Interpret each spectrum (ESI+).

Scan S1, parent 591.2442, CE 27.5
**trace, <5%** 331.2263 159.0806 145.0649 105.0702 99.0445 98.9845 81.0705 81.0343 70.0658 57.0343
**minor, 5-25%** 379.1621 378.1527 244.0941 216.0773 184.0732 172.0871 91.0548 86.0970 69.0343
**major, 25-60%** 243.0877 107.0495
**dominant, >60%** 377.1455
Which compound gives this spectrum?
Small ions: 172.0871 C10H10N3+, 107.0495 C7H7O+, 91.0548 C7H7+, 86.0970 C5H12N+.

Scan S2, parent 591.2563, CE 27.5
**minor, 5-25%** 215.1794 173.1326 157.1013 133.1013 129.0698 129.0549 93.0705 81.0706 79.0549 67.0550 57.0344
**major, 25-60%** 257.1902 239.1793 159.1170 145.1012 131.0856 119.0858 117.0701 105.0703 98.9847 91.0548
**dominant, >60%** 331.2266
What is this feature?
Small ions: 173.1326 C13H17+, 159.1170 C12H15+, 157.1013 C12H13+, 145.1012 C11H13+, 133.1013 C10H13+, 131.0856 C10H11+, 129.0698 C10H9+, 129.0549 C6H9O3+, 119.0858 C9H11+, 117.0701 C9H9+, 105.0703 C8H9+, 93.0705 C7H9+, 91.0548 C7H7+, 81.0706 C6H9+, 79.0549 C6H7+.

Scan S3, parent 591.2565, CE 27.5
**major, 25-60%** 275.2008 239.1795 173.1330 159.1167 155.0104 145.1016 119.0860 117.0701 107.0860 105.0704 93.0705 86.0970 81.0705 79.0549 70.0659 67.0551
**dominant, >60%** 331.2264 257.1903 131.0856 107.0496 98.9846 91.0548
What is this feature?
Small ions: 173.1330 C13H17+, 145.1016 C11H13+, 131.0856 C10H11+, 119.0860 C9H11+, 117.0701 C9H9+, 107.0860 C8H11+, 107.0496 C7H7O+, 105.0704 C8H9+, 93.0705 C7H9+, 91.0548 C7H7+, 86.0970 C5H12N+, 81.0705 C6H9+, 79.0549 C6H7+.

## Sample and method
Organism listed for the study: Cucurbita moschata
Instrument: Q Exactive
Title: Reference metabolome of Cucurbita moschata, several tissues, redundant spectra removed
